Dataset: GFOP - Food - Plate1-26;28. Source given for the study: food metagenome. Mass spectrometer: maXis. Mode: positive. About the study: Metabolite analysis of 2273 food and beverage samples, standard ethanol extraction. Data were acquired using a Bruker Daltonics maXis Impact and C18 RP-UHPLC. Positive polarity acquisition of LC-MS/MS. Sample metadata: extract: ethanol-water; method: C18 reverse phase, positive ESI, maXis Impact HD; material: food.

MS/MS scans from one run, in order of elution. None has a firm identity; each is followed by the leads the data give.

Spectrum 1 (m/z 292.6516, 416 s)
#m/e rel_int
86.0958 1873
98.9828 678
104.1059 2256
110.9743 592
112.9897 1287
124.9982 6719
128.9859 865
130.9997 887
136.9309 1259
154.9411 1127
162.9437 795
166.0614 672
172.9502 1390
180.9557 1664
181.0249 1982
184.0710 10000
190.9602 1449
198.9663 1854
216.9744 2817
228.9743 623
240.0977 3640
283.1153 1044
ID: Small ions: 86.0958 C5H12N+.

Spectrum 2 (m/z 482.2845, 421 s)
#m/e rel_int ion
81.0688 332
83.0853 301
88.0390 361
97.1003 301
98.9834 1027 H4O4P+
104.1062 916 C5H14NO+
111.1163 516 C8H15+
135.1149 443 C10H15+
149.1285 415
155.0077 3977 C3H8O5P+
184.0726 1282
250.2533 387
264.2660 2380 C18H34N+
265.2542 491
266.2817 618 C18H36N+
308.2916 456 C20H38NO+
310.2701 6538 C19H36NO2+
311.2764 1150
328.2836 364
339.2858 10000 C21H39O3+
340.2885 1774
480.3378 561
ID: A weak lead: LPS O-16:1, C22H44NO8P, [M+H]+.

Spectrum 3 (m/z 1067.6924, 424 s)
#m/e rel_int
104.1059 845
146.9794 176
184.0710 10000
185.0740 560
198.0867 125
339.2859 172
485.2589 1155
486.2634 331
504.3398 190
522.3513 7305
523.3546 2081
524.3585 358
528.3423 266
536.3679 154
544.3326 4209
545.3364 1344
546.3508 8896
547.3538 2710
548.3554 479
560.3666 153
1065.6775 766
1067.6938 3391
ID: Best ion formula, uncertain: C52H104N2NaO14P2+. The selected precursor is its M+2 isotope peak.

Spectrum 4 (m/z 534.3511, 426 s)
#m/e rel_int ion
104.1056 1497 C5H14NO+
124.9983 548
146.9812 544 C2H5NaO4P+
155.0081 373
173.0181 273
184.0709 10000
185.0711 534
186.0748 270
258.1156 264
327.2842 654 C20H39O3+
345.2758 269
351.2849 299
363.2854 2194
364.2899 571
377.3184 466
389.3031 290
390.3051 1316
391.3097 431
473.2586 844
516.3423 357
532.3365 324
534.3511 2236 precursor
ID: Ion formula C25H54NNaO7P+; adduct and structure open. Class: Glycerophospholipids. This scan alone may not settle the call.

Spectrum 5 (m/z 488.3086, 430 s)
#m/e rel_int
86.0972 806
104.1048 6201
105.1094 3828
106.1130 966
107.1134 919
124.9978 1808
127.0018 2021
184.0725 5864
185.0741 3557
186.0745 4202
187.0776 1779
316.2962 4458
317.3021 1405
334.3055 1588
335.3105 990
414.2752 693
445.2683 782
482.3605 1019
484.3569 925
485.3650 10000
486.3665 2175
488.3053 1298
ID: Small ions: 127.0018 C5H3O4+, 104.1048 C5H14NO+. Often a marker: 104.1048 (choline); isomers are possible.

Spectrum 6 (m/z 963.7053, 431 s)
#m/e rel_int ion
104.1058 1022 C5H14NO+
184.0710 148
480.3407 290
482.3566 10000
483.3599 2869
484.3643 378
496.3694 106
522.3490 188
963.7041 1090 precursor
ID: Best ion formula, uncertain: C48H105N2O12P2+. Class: Glycerophospholipids.

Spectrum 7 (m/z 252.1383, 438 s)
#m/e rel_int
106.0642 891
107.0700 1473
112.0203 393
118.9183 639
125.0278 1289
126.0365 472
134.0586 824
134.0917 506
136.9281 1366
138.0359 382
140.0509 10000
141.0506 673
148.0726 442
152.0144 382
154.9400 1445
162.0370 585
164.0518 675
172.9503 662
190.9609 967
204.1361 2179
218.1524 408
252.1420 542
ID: Precursor loses CH4S to 204.1361. Small ions: 106.0642 C7H8N+.

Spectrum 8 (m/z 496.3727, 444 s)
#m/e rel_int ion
60.0824 121
86.0960 1267 C5H12N+
98.9836 230
104.1061 9780 C5H14NO+
105.1092 757
111.1153 157
124.9984 2810 C2H6O4P+
135.1161 135
155.0077 138
166.0612 299
181.0246 168
184.0715 10000 C5H15NO4P+
185.0746 601
186.0752 150
240.0994 185
279.2657 147
322.3085 231
353.3024 1714 C22H41O3+
354.3067 455
478.3616 162
494.3567 243
496.3730 8696 precursor
ID: A weak lead: LPC O-17:0, C25H54NO6P, [M+H]+.

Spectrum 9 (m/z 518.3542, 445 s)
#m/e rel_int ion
86.0953 324
104.1061 2333 C5H14NO+
118.0837 183
120.9639 194
125.0065 176
146.9809 612 C2H5NaO4P+
184.0734 2034
459.2809 10000 C22H45NaO6P+ loss of C3H9N
460.2207 194
460.2844 2979
461.2832 483
515.3420 235
518.3559 1461 precursor
ID: Probably LPC O-17:0, C25H54NO6P, as [M+Na]+.

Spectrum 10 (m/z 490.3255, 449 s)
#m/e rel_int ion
81.0696 243
95.0868 360
98.9829 518 H4O4P+
104.1065 474 C5H14NO+
119.0840 225
124.9989 244
142.0256 233
149.1307 237
155.0083 922 C3H8O5P+
184.0723 545
318.3127 10000 C22H40N+
319.3166 2615
320.3221 225
322.3084 386
336.3237 3452 C22H42NO+
337.3257 843
353.3039 1287 C22H41O3+
416.2894 1231 C22H43NO4P+ loss of C3H6O2
417.2967 288
472.3143 942 C25H47NO5P+ loss of H2O
473.3157 310
490.3254 2169 precursor
ID: Likely formula C25H48NO6P ([M+H]+, ion C25H49NO6P+). Class: Glycerophospholipids.
Structure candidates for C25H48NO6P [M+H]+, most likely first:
CCC=CCC=CCC=CCCCCCCCCCCNCCOP(=O)(O)OCC(O)CO (in silico): 0.06
CCCCCCCCC=CCCCCCCCCC#COCC(O)COP(=O)(O)OCCN: 0.04
something else: 0.90

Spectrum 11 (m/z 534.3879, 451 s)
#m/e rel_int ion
86.0960 522 C5H12N+
104.1061 4817 C5H14NO+
105.1094 199
124.9985 1004 C2H6O4P+
184.0712 10000 C5H15NO4P+
185.0736 510
258.1084 246
353.3016 222
365.3002 306
391.3163 265
392.3204 100
518.3555 371
534.3871 3733 precursor
ID: Likely formula C28H56NO6P ([M+H]+, ion C28H57NO6P+). Class: Glycerophospholipids.

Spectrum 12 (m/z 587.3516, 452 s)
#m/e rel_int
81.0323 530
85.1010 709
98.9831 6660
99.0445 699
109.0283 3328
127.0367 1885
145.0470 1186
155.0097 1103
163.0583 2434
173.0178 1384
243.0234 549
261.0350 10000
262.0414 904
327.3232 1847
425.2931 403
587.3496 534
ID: Tentative formulas, best first: C32H52NaO8+ (97% of fragment height). Small ions: 99.0445 C5H7O2+, 85.1010 C6H13+.

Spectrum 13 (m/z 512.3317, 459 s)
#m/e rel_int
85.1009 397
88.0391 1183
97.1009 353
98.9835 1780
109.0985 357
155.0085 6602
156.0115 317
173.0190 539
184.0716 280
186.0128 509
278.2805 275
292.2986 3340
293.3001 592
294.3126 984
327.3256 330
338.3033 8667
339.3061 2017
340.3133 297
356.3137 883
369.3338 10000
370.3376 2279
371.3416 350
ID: Tentative formulas, best first: C24H51NO8P+ (86% of fragment height). Small ions: 88.0391 C3H6NO2+.

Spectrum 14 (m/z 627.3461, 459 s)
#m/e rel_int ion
155.0094 1865 C3H8O5P+
219.1370 646 C14H19O2+
261.0335 613
275.2761 497
335.0695 762
367.3170 10000 C23H43O3+
368.3227 2150
369.3214 633
624.0293 3958
625.0319 787
ID: A weak lead: LPI 20:1, C29H55O12P, [M+H]+.

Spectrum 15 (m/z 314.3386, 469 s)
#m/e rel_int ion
104.1082 984
112.9887 538
124.9992 291
131.0000 328
149.0577 347
154.9359 278
172.9483 294
180.9547 447
184.0730 1188
198.9641 341
228.9768 672
258.0403 284
275.1680 278
292.6812 366
296.3286 10000 C20H42N+ loss of H2O
297.3320 1879
ID: Likely formula C20H43NO ([M+H]+, ion C20H44NO+). This scan alone may not settle the call.

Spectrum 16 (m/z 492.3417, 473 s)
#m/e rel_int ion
98.9843 391
104.1088 350
142.0267 281
155.0106 483
222.2204 288
320.2488 285
320.3294 10000 C22H42N+
321.3318 2874
338.3391 2352 C22H44NO+
339.3458 494
353.3040 466 C22H41O3+
418.3001 614
474.3340 895 C25H49NO5P+ loss of H2O
492.3380 1193 precursor
ID: Probably LPE O-20:2, C25H50NO6P, as [M+H]+.

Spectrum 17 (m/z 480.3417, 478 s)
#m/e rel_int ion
104.1067 431 C5H14NO+
142.0260 258
155.0069 558
162.0965 255
184.0715 861 C5H15NO4P+
308.3284 10000 C21H42N+
309.3314 2114
310.3361 278
326.2950 300
326.3397 2581 C21H44NO+
327.3400 469
406.3073 836 C21H45NO4P+ loss of C3H6O2
462.3349 555
480.3436 1279 precursor
ID: Likely formula C24H50NO6P ([M+H]+, ion C24H51NO6P+). Class: Glycerophospholipids.
Structure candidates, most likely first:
CCCCCCCCCCCCCCC=CC(C[N+](C)(C)C)OP(=O)(O)OCC(O)CO as [M+H]+: 0.05
CCCCCCCCC=CCCCCCCCCCNCCOP(=O)(O)OCC(O)CO as [M+H]+ (in silico): 0.05
something else: 0.90

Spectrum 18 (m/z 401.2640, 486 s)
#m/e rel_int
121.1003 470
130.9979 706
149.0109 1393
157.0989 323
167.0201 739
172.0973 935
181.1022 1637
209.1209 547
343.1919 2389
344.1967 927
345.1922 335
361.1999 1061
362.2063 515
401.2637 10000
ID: Best ion formula, uncertain: C23H38NaO4+. Another ion of the same compound would help confirm this.

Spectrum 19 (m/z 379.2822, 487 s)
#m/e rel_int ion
91.0535 2332 C7H7+
93.0693 2435 C7H9+
105.0680 4675 C8H9+
107.0828 2971
117.0702 2944 C9H9+
119.0835 4224 C9H11+
121.1006 4148 C9H13+
129.0690 2345 C10H9+
131.0838 5273 C10H11+
133.1000 6133 C10H13+
143.0830 2499 C11H11+
145.1014 3689 C11H13+
147.1164 4434 C11H15+
157.1002 3550 C12H13+
161.1302 2629 C12H17+
171.1151 4287 C13H15+
175.1462 2394 C13H19+
185.1291 3674 C14H17+
203.1781 7363 C15H23+
245.2229 3027 C18H29+
269.2242 7671 C20H29+
287.2349 10000 C20H31O+ loss of C3H8O3
ID: Likely formula C23H38O4 ([M+H]+, ion C23H39O4+). Class: Glycerolipids.

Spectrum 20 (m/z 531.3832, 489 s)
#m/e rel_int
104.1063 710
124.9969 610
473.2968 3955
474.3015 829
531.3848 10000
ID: Ion formula C27H56NaO8+; adduct and structure open. Another ion of the same compound would help confirm this.

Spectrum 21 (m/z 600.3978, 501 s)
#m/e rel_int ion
86.0966 645 C5H12N+
111.1153 362
121.0998 388
146.9801 10000 C2H5NaO4P+
147.9829 276
164.9938 276
240.0955 303
321.3179 309
395.3490 6387
396.3559 2100
541.3229 7383 C27H51NaO7P+ loss of C3H9N
542.3271 2559
543.3318 846
600.3965 4895 precursor
ID: Likely formula C30H60NO7P ([M+Na]+, ion C30H60NNaO7P+). Class: Glycerophospholipids.

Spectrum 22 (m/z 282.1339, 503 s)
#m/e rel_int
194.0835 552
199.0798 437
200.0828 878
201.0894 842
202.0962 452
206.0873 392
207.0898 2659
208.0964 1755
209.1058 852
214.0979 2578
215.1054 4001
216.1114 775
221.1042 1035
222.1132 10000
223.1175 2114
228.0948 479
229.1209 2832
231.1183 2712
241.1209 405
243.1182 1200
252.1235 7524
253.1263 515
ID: Precursor loses CH2O to 252.1235, C2H4O2 to 222.1132.
